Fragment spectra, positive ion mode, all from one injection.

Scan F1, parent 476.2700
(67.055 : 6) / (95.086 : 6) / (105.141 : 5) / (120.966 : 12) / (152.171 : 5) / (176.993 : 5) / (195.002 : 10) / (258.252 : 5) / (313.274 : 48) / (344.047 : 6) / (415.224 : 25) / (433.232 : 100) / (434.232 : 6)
By mass alone: 95.086 C7H11+, 67.055 C5H7+. No confident formula. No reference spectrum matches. RT 370 s.

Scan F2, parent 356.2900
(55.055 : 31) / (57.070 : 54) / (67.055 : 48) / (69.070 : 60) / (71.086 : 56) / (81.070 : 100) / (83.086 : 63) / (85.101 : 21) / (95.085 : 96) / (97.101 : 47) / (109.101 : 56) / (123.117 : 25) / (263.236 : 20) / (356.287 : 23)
By mass alone: 123.117 C9H15+, 109.101 C8H13+, 97.101 C7H13+, 95.085 C7H11+, 85.101 C6H13+, 83.086 C6H11+, 81.070 C6H9+, 71.086 C5H11+, 69.070 C5H9+, 67.055 C5H7+, 57.070 C4H9+, 55.055 C4H7+. No confident formula. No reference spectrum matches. RT 399 s.

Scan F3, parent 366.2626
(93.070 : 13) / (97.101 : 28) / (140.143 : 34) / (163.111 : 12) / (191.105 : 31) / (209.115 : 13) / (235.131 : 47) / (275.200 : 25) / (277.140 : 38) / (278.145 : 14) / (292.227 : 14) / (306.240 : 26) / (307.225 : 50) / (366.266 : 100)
Neutral losses: C3H9NO2 to 275.200. By mass alone: 163.111 C11H15O+, 140.143 C9H18N+, 97.101 C7H13+, 93.070 C7H9+. No confident formula. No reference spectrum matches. RT 418 s.

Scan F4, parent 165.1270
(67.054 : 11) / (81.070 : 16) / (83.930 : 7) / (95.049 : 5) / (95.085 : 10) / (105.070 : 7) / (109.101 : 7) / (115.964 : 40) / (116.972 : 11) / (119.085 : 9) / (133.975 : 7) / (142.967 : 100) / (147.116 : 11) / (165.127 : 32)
Ion formula probably C11H17O+. Much of the strong signal is not assigned to this ion. RT 384 s.

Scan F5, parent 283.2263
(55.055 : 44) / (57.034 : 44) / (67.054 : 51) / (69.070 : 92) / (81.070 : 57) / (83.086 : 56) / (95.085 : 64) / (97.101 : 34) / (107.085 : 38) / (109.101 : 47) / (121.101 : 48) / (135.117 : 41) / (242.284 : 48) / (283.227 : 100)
A weak lead: MG 14:1, C17H32O4, [M+H-H2O]+. RT 381 s.
Fragment ions: 55.055 C4H7+; 57.034 C3H5O+; 67.054 C5H7+; 69.070 C5H9+; 81.070 C6H9+; 83.086 C6H11+; 95.085 C7H11+; 97.101 C7H13+; 107.085 C8H11+; 109.101 C8H13+; 121.101 C9H13+; 135.117 C10H15+; 283.227 C17H31O3+ precursor

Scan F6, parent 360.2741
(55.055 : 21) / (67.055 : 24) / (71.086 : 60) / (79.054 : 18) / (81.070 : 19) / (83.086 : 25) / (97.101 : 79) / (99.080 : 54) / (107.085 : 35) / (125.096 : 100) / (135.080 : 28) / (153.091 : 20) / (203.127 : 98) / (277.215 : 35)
Likely formula C19H34O5 ([M+NH4]+, ion C19H38NO5+). RT 393 s.
Ranked candidates for C19H34O5 [M+NH4]+: 10-nonanoyloxy-10-oxodecanoic acid, CCCCCCCCC(=O)OC(=O)CCCCCCCCC(=O)O, p=8%; 9-decanoyloxy-9-oxononanoic acid, CCCCCCCCCC(=O)OC(=O)CCCCCCCC(=O)O, p=4%; none of these, p=88%
Fragment ions: 55.055 C4H7+; 67.055 C5H7+; 71.086 C5H11+; 79.054 C6H7+; 81.070 C6H9+; 83.086 C6H11+; 97.101 C7H13+; 99.080 C6H11O+; 107.085 C8H11+; 125.096 C8H13O+; 135.080 C9H11O+; 153.091 C9H13O2+; 203.127 C10H19O4+

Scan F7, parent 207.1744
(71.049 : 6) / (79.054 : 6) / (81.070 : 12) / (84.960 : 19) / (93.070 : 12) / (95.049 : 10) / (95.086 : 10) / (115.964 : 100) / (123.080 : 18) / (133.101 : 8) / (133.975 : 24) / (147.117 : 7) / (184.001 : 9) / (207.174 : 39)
Ion formula C14H23O+; adduct and structure open. Much of the strong signal is not assigned to this ion. RT 411 s.

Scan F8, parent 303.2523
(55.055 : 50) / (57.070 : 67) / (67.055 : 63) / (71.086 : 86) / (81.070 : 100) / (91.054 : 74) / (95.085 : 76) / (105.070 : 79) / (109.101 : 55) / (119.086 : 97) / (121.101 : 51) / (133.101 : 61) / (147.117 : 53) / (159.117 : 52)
Likely formula C17H34O4 ([M+H]+, ion C17H35O4+). Likely class: Glycerolipids. RT 411 s.
Fragment ions: 55.055 C4H7+; 57.070 C4H9+; 67.055 C5H7+; 71.086 C5H11+; 81.070 C6H9+; 91.054 C7H7+; 95.085 C7H11+; 105.070 C8H9+; 109.101 C8H13+; 119.086 C9H11+; 121.101 C9H13+; 133.101 C10H13+; 147.117 C11H15+; 159.117 C12H15+

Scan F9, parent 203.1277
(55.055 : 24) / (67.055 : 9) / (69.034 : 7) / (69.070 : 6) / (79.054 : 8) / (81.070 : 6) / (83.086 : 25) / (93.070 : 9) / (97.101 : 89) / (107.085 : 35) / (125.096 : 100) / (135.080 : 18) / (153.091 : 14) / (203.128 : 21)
[M+H]+ of C10H18O4; best candidate, uncertain: COC(=O)CCCCCCCC(=O)O. RT 402 s.
Ranked candidates for C10H18O4 [M+H]+: COC(=O)CCCCCCCC(=O)O, p=66%; Sebacic acid, O=C(O)CCCCCCCCC(=O)O, p=9%; none of these, p=25%
Fragment ions: 55.055 C4H7+; 67.055 C5H7+; 69.034 C4H5O+; 69.070 C5H9+; 79.054 C6H7+; 81.070 C6H9+; 83.086 C6H11+; 93.070 C7H9+; 97.101 C7H13+; 107.085 C8H11+ (C2H8O4 lost); 125.096 C8H13O+ (C2H6O3 lost); 135.080 C9H11O+ (CH8O3 lost); 153.091 C9H13O2+ (CH6O2 lost); 203.128 C10H19O4+ precursor

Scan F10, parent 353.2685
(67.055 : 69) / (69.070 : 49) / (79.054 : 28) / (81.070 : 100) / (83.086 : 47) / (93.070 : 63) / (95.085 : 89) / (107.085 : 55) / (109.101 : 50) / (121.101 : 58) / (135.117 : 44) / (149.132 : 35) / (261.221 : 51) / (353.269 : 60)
A weak lead: MG 18:3, C21H36O4, [M+H]+. RT 398 s.
Fragment ions: 67.055 C5H7+; 69.070 C5H9+; 79.054 C6H7+; 81.070 C6H9+; 83.086 C6H11+; 93.070 C7H9+; 95.085 C7H11+; 107.085 C8H11+; 109.101 C8H13+; 121.101 C9H13+; 135.117 C10H15+; 149.132 C11H17+; 261.221 C18H29O+ (C3H8O3 lost); 353.269 C21H37O4+ precursor

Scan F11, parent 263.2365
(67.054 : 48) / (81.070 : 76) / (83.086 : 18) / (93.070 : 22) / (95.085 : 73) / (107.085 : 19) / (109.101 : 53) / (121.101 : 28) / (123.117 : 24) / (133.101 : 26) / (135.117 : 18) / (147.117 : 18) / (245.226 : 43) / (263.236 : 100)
Ion formula C18H31O+; adduct and structure open. Likely class: Fatty Acyls. RT 377 s.
Fragment ions: 67.054 C5H7+; 81.070 C6H9+; 83.086 C6H11+; 93.070 C7H9+; 95.085 C7H11+; 107.085 C8H11+; 109.101 C8H13+; 121.101 C9H13+; 123.117 C9H15+; 133.101 C10H13+; 135.117 C10H15+; 147.117 C11H15+; 245.226 C18H29+ (H2O lost); 263.236 C18H31O+ precursor

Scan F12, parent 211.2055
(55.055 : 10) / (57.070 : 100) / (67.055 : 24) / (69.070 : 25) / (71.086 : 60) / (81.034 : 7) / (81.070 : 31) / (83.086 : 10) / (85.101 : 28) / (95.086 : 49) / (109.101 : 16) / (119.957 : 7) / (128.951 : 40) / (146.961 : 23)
Tentatively Myristic acid, CCCCCCCCCCCCCC(=O)O or a related isomer (C14H28O2, [M+H-H2O]+). Likely class: Fatty Acyls. RT 411 s.
Ranked candidates for C14H28O2 [M+H-H2O]+: Myristic acid, CCCCCCCCCCCCCC(=O)O, p=66%; 2-hydroxytetradecan-5-one, CCCCCCCCCC(=O)CCC(C)O, p=8%; 1-hydroxytetradecan-4-one, CCCCCCCCCCC(=O)CCCO, p=5%; none of these, p=21%
Fragment ions: 55.055 C4H7+; 57.070 C4H9+; 67.055 C5H7+; 69.070 C5H9+; 71.086 C5H11+; 81.070 C6H9+; 83.086 C6H11+; 85.101 C6H13+; 95.086 C7H11+; 109.101 C8H13+

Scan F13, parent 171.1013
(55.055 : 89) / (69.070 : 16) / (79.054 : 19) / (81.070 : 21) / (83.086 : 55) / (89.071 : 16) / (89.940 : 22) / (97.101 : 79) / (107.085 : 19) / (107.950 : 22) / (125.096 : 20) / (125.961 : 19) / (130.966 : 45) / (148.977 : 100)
Ion formula C9H15O3+; adduct and structure open. Likely class: Lactones. RT 387 s.
Fragment ions: 55.055 C4H7+; 69.070 C5H9+; 79.054 C6H7+ (C3H8O3 lost); 81.070 C6H9+ (C3H6O3 lost); 83.086 C6H11+ (C3H4O3 lost); 97.101 C7H13+ (C2H2O3 lost); 107.085 C8H11+ (CH2O2 + H2O lost); 125.096 C8H13O+ (CH2O2 lost)

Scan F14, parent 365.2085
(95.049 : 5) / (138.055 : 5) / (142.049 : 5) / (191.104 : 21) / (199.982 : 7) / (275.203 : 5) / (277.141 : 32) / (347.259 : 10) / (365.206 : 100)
By mass alone: 138.055 C7H8NO2+, 95.049 C6H7O+. No confident formula. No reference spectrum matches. RT 391 s.

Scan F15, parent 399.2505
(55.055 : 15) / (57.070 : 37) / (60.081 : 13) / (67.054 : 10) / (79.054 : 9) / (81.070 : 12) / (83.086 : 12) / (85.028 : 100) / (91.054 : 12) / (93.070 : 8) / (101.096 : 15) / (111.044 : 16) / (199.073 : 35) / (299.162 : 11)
[M+H]+ of C18H39O7P, probably Tri(butoxyethyl)phosphate, CCCCOCCOP(=O)(OCCOCCCC)OCCOCCCC. Likely class: Organic phosphoric acids and derivatives. RT 395 s.
Ranked candidates for C18H39O7P [M+H]+: Tri(butoxyethyl)phosphate, CCCCOCCOP(=O)(OCCOCCCC)OCCOCCCC, p=89%; none of these, p=11%
Fragment ions: 55.055 C4H7+; 57.070 C4H9+ (piece *CCCC); 67.054 C5H7+; 79.054 C6H7+; 81.070 C6H9+; 83.086 C6H11+; 85.028 C4H5O2+; 91.054 C7H7+; 93.070 C7H9+; 101.096 C6H13O+ (piece *CCOCCCC); 111.044 C6H7O2+; 199.073 C6H16O5P+; 299.162 C12H28O6P+ (piece *OP(=O)(OCCOCCCC)OCCOCCCC)

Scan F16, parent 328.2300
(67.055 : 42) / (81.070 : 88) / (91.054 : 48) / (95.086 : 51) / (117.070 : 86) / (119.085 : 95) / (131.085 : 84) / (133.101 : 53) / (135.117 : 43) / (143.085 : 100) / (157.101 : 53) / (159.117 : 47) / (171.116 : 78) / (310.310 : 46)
By mass alone: 135.117 C10H15+, 119.085 C9H11+, 117.070 C9H9+, 95.086 C7H11+, 91.054 C7H7+, 81.070 C6H9+. Possible markers: 91.054 (benzyl or tropylium). Formula candidates: C18H34NO2S+ (87% of fragment height). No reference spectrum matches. RT 404 s.

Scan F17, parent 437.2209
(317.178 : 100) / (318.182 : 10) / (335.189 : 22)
Formula candidates: C21H33N4O4S+ (74% of fragment height). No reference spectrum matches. RT 414 s.

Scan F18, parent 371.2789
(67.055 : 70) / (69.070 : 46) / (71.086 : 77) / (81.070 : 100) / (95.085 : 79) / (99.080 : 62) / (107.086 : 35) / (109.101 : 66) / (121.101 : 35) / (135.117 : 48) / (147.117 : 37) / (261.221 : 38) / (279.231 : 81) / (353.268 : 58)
Likely formula C21H38O5 ([M+H]+, ion C21H39O5+). RT 379 s.
Fragment ions: 67.055 C5H7+; 69.070 C5H9+; 71.086 C5H11+; 81.070 C6H9+; 95.085 C7H11+; 99.080 C6H11O+; 107.086 C8H11+; 109.101 C8H13+; 121.101 C9H13+; 135.117 C10H15+; 147.117 C11H15+; 261.221 C18H29O+; 279.231 C18H31O2+ (C3H8O3 lost); 353.268 C21H37O4+ (H2O lost)

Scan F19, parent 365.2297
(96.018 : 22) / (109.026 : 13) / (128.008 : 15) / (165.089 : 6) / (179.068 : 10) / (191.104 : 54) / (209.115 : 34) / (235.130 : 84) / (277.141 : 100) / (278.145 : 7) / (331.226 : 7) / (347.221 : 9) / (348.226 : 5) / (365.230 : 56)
A weak lead: FA 18:2;O3 methyl ester, C19H34O5, [M+Na]+. RT 406 s.
Fragment ions: 109.026 C4H6NaO2+; 165.089 C8H14NaO2+; 179.068 C8H12NaO3+; 191.104 C10H16NaO2+; 209.115 C10H18NaO3+; 235.130 C12H20NaO3+; 277.141 C14H22NaO4+ (C5H12O lost); 365.230 C19H34NaO5+ precursor

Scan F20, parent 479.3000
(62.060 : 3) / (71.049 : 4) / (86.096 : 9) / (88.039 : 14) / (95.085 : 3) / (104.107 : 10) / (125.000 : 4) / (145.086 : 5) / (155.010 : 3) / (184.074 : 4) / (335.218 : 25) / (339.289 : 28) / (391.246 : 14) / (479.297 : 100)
By mass alone: 145.086 C7H13O3+, 104.107 C5H14NO+, 95.085 C7H11+, 88.039 C3H6NO2+, 86.096 C5H12N+, 71.049 C4H7O+, 62.060 C2H8NO+. Possible markers: 104.107 (choline). No confident formula. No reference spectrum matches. RT 385 s.

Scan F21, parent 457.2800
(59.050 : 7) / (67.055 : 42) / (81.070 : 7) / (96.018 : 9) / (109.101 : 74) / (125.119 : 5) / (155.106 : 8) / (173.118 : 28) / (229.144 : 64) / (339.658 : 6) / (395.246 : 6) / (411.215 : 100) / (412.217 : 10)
The ion at 229.144 would be the monomer if this is a proton-bound dimer. By mass alone: 173.118 C9H17O3+, 155.106 C9H15O2+, 109.101 C8H13+, 81.070 C6H9+, 67.055 C5H7+, 59.050 C3H7O+. Formula candidates: C25H37N4O4+ (82% of fragment height). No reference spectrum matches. RT 362 s.

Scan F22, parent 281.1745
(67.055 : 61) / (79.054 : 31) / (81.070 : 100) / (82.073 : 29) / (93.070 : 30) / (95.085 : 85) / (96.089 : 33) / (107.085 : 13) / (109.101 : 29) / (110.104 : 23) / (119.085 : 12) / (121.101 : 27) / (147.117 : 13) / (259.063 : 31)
Ion formula C16H25O4+; adduct and structure open. A better scan would help confirm this. RT 366 s.
Ranked candidates for C16H24O4 [M+H]+: CC1CCCC=CC2CC(O)CC2C(O)C=CC(=O)O1, p=13%; C#CCCCCCCCCC1C(=O)OC(C)(C)OC1=O (in silico), p=3%; none of these, p=84%
Fragment ions: 67.055 C5H7+; 79.054 C6H7+; 81.070 C6H9+; 93.070 C7H9+; 95.085 C7H11+; 107.085 C8H11+; 109.101 C8H13+; 119.085 C9H11+; 121.101 C9H13+; 147.117 C11H15+

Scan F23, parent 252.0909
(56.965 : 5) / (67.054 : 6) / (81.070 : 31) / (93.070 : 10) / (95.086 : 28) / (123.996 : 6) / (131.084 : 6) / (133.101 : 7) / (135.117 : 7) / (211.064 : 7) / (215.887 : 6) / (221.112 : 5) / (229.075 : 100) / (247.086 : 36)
By mass alone: 135.117 C10H15+, 133.101 C10H13+, 95.086 C7H11+, 93.070 C7H9+, 81.070 C6H9+, 67.054 C5H7+. No confident formula. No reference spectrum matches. RT 395 s.

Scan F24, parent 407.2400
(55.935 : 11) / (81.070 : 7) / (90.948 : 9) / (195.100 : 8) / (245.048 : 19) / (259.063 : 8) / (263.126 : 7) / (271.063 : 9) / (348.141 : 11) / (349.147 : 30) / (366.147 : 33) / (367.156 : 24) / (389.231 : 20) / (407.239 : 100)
Ion formula probably C21H36NaO6+. A better scan would help confirm this. Much of the strong signal is not assigned to this ion. RT 387 s.

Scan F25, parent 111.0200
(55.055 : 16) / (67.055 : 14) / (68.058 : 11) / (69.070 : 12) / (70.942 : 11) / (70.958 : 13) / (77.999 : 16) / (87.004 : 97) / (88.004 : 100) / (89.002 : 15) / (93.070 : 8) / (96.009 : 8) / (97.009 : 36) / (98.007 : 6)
No confident formula. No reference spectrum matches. RT 388 s.

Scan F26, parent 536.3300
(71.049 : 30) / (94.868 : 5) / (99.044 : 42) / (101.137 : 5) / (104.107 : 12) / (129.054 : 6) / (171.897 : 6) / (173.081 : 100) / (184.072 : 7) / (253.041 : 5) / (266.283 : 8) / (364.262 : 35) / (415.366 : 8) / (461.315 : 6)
By mass alone: 173.081 C8H13O4+, 104.107 C5H14NO+, 99.044 C5H7O2+, 71.049 C4H7O+. No confident formula. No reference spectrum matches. RT 401 s.

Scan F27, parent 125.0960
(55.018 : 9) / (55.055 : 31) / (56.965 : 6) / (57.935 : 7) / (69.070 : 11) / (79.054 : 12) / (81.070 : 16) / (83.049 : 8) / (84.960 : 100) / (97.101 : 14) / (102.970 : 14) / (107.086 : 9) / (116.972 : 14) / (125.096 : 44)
Ion formula C8H13O+; adduct and structure open. RT 394 s.

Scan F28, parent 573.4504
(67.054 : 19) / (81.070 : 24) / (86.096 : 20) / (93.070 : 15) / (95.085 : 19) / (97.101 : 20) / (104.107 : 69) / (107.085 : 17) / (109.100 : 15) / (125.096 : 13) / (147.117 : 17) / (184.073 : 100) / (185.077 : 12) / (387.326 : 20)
By mass alone: 147.117 C11H15+, 125.096 C8H13O+, 107.085 C8H11+, 104.107 C5H14NO+, 97.101 C7H13+, 95.085 C7H11+, 93.070 C7H9+, 86.096 C5H12N+, 81.070 C6H9+, 67.054 C5H7+. Possible markers: 104.107 (choline). No confident formula. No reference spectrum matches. RT 388 s.

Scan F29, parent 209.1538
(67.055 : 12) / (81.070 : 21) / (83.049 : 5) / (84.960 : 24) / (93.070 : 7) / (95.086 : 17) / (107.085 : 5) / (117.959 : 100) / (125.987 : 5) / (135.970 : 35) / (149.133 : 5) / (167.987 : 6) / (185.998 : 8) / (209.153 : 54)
Ion formula probably C13H21O2+. Much of the strong signal is not assigned to this ion. RT 374 s.

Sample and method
Sample origin: Mus musculus
Mass spectrometer: Q Exactive
Method: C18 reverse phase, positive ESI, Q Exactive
Material: ovary
Sex: female
Extract: methanol-water (1:1)
Data set: ABX 3D Mouse Plates 17-21
MassIVE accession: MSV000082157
